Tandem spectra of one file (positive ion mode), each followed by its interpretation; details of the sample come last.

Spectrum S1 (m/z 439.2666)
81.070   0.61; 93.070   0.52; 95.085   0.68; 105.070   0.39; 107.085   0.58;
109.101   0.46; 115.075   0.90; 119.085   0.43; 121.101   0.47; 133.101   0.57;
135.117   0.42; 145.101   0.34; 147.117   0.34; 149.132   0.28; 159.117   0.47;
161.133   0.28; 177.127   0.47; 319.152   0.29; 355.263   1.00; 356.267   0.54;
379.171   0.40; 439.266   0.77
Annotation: Best ion formula, uncertain: C20H40KN4O4+. Another ion of the same compound would help confirm this. Confidence 0.53. RT = 4.9 min.
Peaks: 439.266: C20H40KN4O4+ (precursor); 356.267: C17H39KN3O2+ loss of C3HNO2; 177.127: C12H17O+; 161.133: C12H17+; 159.117: C12H15+; 149.132: C11H17+; 147.117: C11H15+; 145.101: C11H13+; 135.117: C10H15+; 133.101: C10H13+; 119.085: C9H11+; 115.075: C6H11O2+; 109.101: C8H13+; 107.085: C8H11+; 105.070: C8H9+; 95.085: C7H11+; 93.070: C7H9+; 81.070: C6H9+

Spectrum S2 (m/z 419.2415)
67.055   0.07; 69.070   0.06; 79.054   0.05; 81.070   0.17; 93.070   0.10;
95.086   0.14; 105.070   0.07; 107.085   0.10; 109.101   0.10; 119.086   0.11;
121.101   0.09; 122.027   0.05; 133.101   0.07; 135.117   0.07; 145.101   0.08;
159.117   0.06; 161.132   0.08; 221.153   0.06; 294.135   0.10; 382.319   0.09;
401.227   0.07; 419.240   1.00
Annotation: Low-mass fragments fit 161.132 C12H17+, 159.117 C12H15+, 145.101 C11H13+, 135.117 C10H15+, 133.101 C10H13+, 119.086 C9H11+, 109.101 C8H13+, 107.085 C8H11+, 105.070 C8H9+, 95.086 C7H11+, 93.070 C7H9+, 81.070 C6H9+, 79.054 C6H7+, 69.070 C5H9+, 67.055 C5H7+. RT = 5.0 min

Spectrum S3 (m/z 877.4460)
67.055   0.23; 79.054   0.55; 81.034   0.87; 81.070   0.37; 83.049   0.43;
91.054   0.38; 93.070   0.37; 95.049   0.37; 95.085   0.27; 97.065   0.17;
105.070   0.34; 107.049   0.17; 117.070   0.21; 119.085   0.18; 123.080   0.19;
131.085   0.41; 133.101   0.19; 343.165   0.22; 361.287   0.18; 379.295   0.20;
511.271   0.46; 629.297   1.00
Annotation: Low-mass fragments fit 133.101 C10H13+, 131.085 C10H11+, 119.085 C9H11+, 117.070 C9H9+, 107.049 C7H7O+, 105.070 C8H9+, 95.085 C7H11+, 93.070 C7H9+, 91.054 C7H7+, 83.049 C5H7O+, 81.070 C6H9+, 79.054 C6H7+, 67.055 C5H7+. Often a marker: 91.054 (benzyl or tropylium); isomers are possible. RT = 5.0 min

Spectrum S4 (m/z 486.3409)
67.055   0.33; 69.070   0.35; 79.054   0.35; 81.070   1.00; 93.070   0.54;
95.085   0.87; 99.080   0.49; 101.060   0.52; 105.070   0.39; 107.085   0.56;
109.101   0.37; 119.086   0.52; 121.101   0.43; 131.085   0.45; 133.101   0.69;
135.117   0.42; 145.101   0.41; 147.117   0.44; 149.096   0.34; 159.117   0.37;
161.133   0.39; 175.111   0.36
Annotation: Best ion formula, uncertain: C26H48NO7+. Confidence 0.77. RT = 5.0 min.
Peaks: 175.111: C12H15O+; 161.133: C12H17+; 159.117: C12H15+; 149.096: C10H13O+; 147.117: C11H15+; 145.101: C11H13+; 135.117: C10H15+; 133.101: C10H13+; 131.085: C10H11+; 119.086: C9H11+; 109.101: C8H13+; 107.085: C8H11+; 105.070: C8H9+; 101.060: C5H9O2+; 99.080: C6H11O+; 95.085: C7H11+; 93.070: C7H9+; 81.070: C6H9+; 79.054: C6H7+; 69.070: C5H9+; 67.055: C5H7+

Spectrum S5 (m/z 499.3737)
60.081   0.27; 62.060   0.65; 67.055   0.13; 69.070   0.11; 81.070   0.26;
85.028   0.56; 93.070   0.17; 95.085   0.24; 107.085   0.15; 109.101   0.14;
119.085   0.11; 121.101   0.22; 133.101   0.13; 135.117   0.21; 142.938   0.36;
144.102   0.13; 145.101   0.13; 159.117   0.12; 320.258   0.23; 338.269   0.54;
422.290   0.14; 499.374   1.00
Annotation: C27H51N2O6+; most likely C27H50N2O6 as [M+H]+. No structure assigned. Confidence 0.87. RT = 5.0 min.
Peaks: 499.374: C27H51N2O6+ (precursor); 422.290: C24H40NO5+ loss of C3H11NO; 338.269: C20H36NO3+; 320.258: C20H34NO2+; 159.117: C12H15+; 145.101: C11H13+; 144.102: C7H14NO2+; 135.117: C10H15+; 133.101: C10H13+; 119.085: C9H11+; 109.101: C8H13+; 107.085: C8H11+; 95.085: C7H11+; 93.070: C7H9+; 85.028: C4H5O2+; 81.070: C6H9+; 69.070: C5H9+; 67.055: C5H7+; 62.060: C2H8NO+; 60.081: C3H10N+

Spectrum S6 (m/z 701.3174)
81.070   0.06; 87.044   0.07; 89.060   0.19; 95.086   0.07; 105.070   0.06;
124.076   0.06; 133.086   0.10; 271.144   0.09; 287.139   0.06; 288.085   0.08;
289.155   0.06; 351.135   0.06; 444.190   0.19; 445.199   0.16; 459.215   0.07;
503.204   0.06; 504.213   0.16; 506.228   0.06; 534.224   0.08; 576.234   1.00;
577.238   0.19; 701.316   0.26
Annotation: Low-mass fragments fit 133.086 C6H13O3+, 124.076 C7H10NO+, 105.070 C8H9+, 95.086 C7H11+, 89.060 C4H9O2+, 87.044 C4H7O2+, 81.070 C6H9+. Often a marker: 89.060 (polyethylene glycol unit); isomers are possible. RT = 5.1 min

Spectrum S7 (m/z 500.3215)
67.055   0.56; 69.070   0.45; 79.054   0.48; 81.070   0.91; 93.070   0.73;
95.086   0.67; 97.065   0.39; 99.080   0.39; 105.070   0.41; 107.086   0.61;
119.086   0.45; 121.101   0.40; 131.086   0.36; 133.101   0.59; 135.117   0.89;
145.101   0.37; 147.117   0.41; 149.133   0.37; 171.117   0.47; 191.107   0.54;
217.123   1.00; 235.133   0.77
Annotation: Best ion formula, uncertain: C26H46NO8+. Confidence 0.69. RT = 5.1 min.
Peaks: 235.133: C14H19O3+; 217.123: C14H17O2+; 191.107: C12H15O2+; 171.117: C13H15+; 149.133: C11H17+; 147.117: C11H15+; 145.101: C11H13+; 135.117: C10H15+; 133.101: C10H13+; 131.086: C10H11+; 119.086: C9H11+; 107.086: C8H11+; 105.070: C8H9+; 99.080: C6H11O+; 97.065: C6H9O+; 95.086: C7H11+; 93.070: C7H9+; 81.070: C6H9+; 79.054: C6H7+; 69.070: C5H9+; 67.055: C5H7+

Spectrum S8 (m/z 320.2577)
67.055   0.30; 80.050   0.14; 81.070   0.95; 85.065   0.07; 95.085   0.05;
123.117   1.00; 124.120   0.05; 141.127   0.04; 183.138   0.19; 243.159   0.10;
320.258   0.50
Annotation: [M]+ of C20H34NO2; a weak lead is 15-pyridin-1-ium-1-ylpentadecanoic acid, O=C(O)CCCCCCCCCCCCCC[n+]1ccccc1 or something close to it. Confidence 0.62. RT = 5.1 min.
Peaks: 320.258: C20H34NO2+ (precursor); 183.138: C11H19O2+; 141.127: C9H17O+; 123.117: C9H15+; 95.085: C7H11+; 85.065: C5H9O+; 81.070: C6H9+; 80.050: C5H6N+; 67.055: C5H7+
Candidates for C20H34NO2 [M]+, with the chance of each: 0.62 15-pyridin-1-ium-1-ylpentadecanoic acid, O=C(O)CCCCCCCCCCCCCC[n+]1ccccc1; 0.38 none of these

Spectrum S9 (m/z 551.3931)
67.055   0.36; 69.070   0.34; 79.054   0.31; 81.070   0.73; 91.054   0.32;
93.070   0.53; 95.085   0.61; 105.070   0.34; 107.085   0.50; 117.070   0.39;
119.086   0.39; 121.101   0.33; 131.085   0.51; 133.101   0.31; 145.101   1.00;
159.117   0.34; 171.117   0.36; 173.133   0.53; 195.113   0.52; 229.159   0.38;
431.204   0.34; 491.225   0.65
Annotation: C32H55O7+; most likely C32H54O7 as [M+H]+. No structure assigned. Confidence 0.76. RT = 5.3 min.
Peaks: 229.159: C16H21O+; 173.133: C13H17+; 171.117: C13H15+; 159.117: C12H15+; 145.101: C11H13+; 133.101: C10H13+; 131.085: C10H11+; 119.086: C9H11+; 117.070: C9H9+; 107.085: C8H11+; 105.070: C8H9+; 95.085: C7H11+; 93.070: C7H9+; 91.054: C7H7+; 81.070: C6H9+; 79.054: C6H7+; 69.070: C5H9+; 67.055: C5H7+

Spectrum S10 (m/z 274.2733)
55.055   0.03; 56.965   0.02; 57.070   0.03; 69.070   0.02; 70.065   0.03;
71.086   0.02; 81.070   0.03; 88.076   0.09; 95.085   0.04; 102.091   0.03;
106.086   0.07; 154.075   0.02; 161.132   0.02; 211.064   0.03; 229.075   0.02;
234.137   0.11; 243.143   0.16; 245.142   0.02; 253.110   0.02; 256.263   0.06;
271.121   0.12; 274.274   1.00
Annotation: Ion formula C16H36NO2+; adduct and structure open. RT = 5.4 min

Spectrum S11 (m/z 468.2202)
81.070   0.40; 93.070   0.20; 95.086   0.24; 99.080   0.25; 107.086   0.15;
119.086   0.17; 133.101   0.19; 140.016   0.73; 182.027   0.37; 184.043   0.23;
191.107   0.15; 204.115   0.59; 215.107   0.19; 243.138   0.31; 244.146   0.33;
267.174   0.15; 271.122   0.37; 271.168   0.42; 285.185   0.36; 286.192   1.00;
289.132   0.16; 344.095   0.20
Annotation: Low-mass fragments fit 133.101 C10H13+, 119.086 C9H11+, 107.086 C8H11+, 95.086 C7H11+, 93.070 C7H9+, 81.070 C6H9+. Ranked ion formulas (unconfirmed): C27H34NO4S+ (100% of fragment height). RT = 5.5 min

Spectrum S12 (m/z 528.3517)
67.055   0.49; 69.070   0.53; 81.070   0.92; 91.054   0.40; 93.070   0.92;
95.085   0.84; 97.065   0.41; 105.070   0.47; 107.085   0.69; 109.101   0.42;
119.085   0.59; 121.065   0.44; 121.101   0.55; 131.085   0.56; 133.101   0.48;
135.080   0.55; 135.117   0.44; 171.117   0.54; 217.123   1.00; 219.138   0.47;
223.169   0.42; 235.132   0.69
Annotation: C28H50NO8+; most likely C28H46O8 as [M+NH4]+. No structure assigned. Confidence 0.88. RT = 5.5 min.
Peaks: 235.132: C14H19O3+; 223.169: C14H23O2+; 219.138: C14H19O2+; 217.123: C14H17O2+; 171.117: C13H15+; 135.117: C10H15+; 135.080: C9H11O+; 133.101: C10H13+; 131.085: C10H11+; 121.065: C8H9O+; 119.085: C9H11+; 109.101: C8H13+; 107.085: C8H11+; 105.070: C8H9+; 97.065: C6H9O+; 95.085: C7H11+; 93.070: C7H9+; 91.054: C7H7+; 81.070: C6H9+; 69.070: C5H9+; 67.055: C5H7+

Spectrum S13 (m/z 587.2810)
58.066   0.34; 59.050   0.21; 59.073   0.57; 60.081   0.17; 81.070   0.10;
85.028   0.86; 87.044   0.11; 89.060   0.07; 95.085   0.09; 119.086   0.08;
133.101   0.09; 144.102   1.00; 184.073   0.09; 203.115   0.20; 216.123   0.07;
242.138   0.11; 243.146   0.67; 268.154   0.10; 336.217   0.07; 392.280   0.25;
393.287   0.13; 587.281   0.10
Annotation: Low-mass fragments fit 133.101 C10H13+, 119.086 C9H11+, 95.085 C7H11+, 89.060 C4H9O2+, 87.044 C4H7O2+, 85.028 C4H5O2+, 81.070 C6H9+, 60.081 C3H10N+, 59.050 C3H7O+, 58.066 C3H8N+. Often a marker: 85.028 (the acylcarnitine marker); isomers are possible. RT = 5.6 min

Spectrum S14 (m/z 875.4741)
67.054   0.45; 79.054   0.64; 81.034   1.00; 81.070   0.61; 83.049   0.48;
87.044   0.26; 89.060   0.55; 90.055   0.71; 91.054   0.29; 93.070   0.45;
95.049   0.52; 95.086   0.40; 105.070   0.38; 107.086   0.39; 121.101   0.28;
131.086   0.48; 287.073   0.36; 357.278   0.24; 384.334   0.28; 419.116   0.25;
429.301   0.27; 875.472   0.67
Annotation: C45H72NaO15+; most likely C45H72O15 as [M+Na]+. No structure assigned. Another ion of the same compound would help confirm this. Confidence 0.89. RT = 5.6 min.
Peaks: 875.472: C45H72NaO15+ (precursor); 429.301: C27H41O4+; 287.073: C10H16NaO8+; 131.086: C10H11+; 107.086: C8H11+; 105.070: C8H9+; 95.086: C7H11+; 95.049: C6H7O+; 93.070: C7H9+; 91.054: C7H7+; 89.060: C4H9O2+; 87.044: C4H7O2+; 83.049: C5H7O+; 81.070: C6H9+; 81.034: C5H5O+; 79.054: C6H7+; 67.054: C5H7+

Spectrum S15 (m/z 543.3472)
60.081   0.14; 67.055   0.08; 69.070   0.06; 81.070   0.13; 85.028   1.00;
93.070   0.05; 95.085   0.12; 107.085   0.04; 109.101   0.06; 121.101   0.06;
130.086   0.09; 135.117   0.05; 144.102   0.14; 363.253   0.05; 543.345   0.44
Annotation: Low-mass fragments fit 135.117 C10H15+, 109.101 C8H13+, 95.085 C7H11+, 85.028 C4H5O2+, 81.070 C6H9+, 69.070 C5H9+, 67.055 C5H7+, 60.081 C3H10N+. Often a marker: 85.028 (the acylcarnitine marker); isomers are possible. Ranked ion formulas (unconfirmed): C28H51N2O6S+ (100% of fragment height). RT = 5.6 min

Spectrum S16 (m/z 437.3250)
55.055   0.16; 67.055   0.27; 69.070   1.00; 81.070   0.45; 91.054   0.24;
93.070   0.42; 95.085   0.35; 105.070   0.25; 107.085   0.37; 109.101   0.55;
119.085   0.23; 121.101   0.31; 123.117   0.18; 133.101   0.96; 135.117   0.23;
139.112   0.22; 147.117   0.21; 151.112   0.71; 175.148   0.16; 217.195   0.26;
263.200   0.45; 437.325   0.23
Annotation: Best ion formula, uncertain: C26H45O5+. Confidence 0.81. RT = 5.7 min.
Peaks: 437.325: C26H45O5+ (precursor); 263.200: C17H27O2+; 217.195: C16H25+; 175.148: C13H19+; 151.112: C10H15O+; 147.117: C11H15+; 139.112: C9H15O+; 135.117: C10H15+; 133.101: C10H13+; 123.117: C9H15+; 119.085: C9H11+; 109.101: C8H13+; 107.085: C8H11+; 105.070: C8H9+; 95.085: C7H11+; 93.070: C7H9+; 91.054: C7H7+; 81.070: C6H9+; 69.070: C5H9+; 67.055: C5H7+; 55.055: C4H7+

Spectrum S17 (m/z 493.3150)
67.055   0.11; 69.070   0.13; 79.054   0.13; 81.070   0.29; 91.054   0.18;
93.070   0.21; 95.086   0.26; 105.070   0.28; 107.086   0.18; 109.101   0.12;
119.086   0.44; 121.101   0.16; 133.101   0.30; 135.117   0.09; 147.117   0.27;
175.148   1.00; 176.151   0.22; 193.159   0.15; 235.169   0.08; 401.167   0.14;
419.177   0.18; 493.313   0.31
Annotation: Best ion formula, uncertain: C28H45O7+. Confidence 0.84. RT = 5.8 min.
Peaks: 493.313: C28H45O7+ (precursor); 235.169: C15H23O2+; 193.159: C13H21O+; 175.148: C13H19+; 147.117: C11H15+; 135.117: C10H15+; 133.101: C10H13+; 119.086: C9H11+; 109.101: C8H13+; 107.086: C8H11+; 105.070: C8H9+; 95.086: C7H11+; 93.070: C7H9+; 91.054: C7H7+; 81.070: C6H9+; 79.054: C6H7+; 69.070: C5H9+; 67.055: C5H7+

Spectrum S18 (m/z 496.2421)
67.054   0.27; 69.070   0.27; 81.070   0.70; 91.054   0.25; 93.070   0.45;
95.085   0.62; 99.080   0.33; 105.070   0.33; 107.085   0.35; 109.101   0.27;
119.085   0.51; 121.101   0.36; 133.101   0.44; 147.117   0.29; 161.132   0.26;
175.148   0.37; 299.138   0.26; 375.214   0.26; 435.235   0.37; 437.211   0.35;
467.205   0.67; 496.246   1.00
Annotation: Low-mass fragments fit 161.132 C12H17+, 147.117 C11H15+, 133.101 C10H13+, 119.085 C9H11+, 109.101 C8H13+, 107.085 C8H11+, 105.070 C8H9+, 95.085 C7H11+, 93.070 C7H9+, 91.054 C7H7+, 81.070 C6H9+, 69.070 C5H9+, 67.054 C5H7+. Often a marker: 91.054 (benzyl or tropylium); isomers are possible. RT = 5.8 min

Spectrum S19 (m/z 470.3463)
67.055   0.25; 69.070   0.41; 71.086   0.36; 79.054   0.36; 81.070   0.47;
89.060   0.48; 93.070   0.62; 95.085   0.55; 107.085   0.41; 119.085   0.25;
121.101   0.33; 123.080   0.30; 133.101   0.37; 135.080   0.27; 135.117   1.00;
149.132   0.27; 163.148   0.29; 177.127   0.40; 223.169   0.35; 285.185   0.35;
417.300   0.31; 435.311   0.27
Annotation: Losses from the precursor: H2O + NH3 to 435.311. Ranked ion formulas (unconfirmed): C26H48NO6+ (95% of fragment height). If C26H48NO6+: fragment formulas: 435.311 C26H43O5+, 417.300 C26H41O4+, 223.169 C14H23O2+, 177.127 C12H17O+, 163.148 C12H19+, 149.132 C11H17+, 135.117 C10H15+, 135.080 C9H11O+, 133.101 C10H13+, 123.080 C8H11O+, 119.085 C9H11+, 107.085 C8H11+, 95.085 C7H11+, 93.070 C7H9+, 81.070 C6H9+, 79.054 C6H7+, 71.086 C5H11+, 69.070 C5H9+, 67.055 C5H7+. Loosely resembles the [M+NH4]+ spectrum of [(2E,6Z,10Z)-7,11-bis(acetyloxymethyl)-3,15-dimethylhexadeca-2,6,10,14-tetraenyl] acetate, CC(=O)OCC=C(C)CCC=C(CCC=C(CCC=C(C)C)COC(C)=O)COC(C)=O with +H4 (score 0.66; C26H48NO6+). RT = 5.8 min

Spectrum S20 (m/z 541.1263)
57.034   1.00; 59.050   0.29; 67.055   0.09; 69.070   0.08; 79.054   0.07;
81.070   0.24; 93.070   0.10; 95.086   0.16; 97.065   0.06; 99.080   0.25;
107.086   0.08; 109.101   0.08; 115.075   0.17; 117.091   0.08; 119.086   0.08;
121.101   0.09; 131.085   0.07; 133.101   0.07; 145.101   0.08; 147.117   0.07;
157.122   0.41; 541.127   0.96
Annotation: Low-mass fragments fit 157.122 C9H17O2+, 147.117 C11H15+, 145.101 C11H13+, 133.101 C10H13+, 131.085 C10H11+, 119.086 C9H11+, 109.101 C8H13+, 107.086 C8H11+, 95.086 C7H11+, 93.070 C7H9+, 81.070 C6H9+, 79.054 C6H7+, 69.070 C5H9+, 67.055 C5H7+, 59.050 C3H7O+, 57.034 C3H5O+. Ranked ion formulas (unconfirmed): C34H21O7+ (100% of fragment height). RT = 5.8 min

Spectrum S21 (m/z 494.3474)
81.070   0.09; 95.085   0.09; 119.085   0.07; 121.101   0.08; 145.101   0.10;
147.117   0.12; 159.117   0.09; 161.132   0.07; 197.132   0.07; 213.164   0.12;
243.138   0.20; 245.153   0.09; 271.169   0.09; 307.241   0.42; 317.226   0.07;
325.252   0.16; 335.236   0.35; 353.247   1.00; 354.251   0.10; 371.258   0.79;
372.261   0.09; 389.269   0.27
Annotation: Ion formula C28H48NO6+; adduct and structure open. Some main peaks are unassigned, so the spectrum may be mixed. RT = 5.9 min

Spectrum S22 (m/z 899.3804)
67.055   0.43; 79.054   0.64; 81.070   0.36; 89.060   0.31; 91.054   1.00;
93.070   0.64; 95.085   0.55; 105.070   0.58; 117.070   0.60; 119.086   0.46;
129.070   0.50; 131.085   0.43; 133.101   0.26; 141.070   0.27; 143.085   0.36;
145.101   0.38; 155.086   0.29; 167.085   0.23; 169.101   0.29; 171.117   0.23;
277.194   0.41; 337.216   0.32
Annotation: Low-mass fragments fit 171.117 C13H15+, 169.101 C13H13+, 155.086 C12H11+, 145.101 C11H13+, 143.085 C11H11+, 141.070 C11H9+, 133.101 C10H13+, 131.085 C10H11+, 129.070 C10H9+, 119.086 C9H11+, 117.070 C9H9+, 105.070 C8H9+, 95.085 C7H11+, 93.070 C7H9+, 91.054 C7H7+, 89.060 C4H9O2+, 81.070 C6H9+, 79.054 C6H7+, 67.055 C5H7+. Often a marker: 91.054 (benzyl or tropylium), 89.060 (polyethylene glycol unit); isomers are possible. RT = 6.0 min

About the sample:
Organism or sample type: Homo sapiens
Mass spectrometer: Q Exactive
Study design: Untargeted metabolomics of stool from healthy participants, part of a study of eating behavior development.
Material: stool
Extract: ethanol-water (9:1)
Method: C18 RP-UHPLC, Q Exactive, positive mode
Clinical group: healthy
Study: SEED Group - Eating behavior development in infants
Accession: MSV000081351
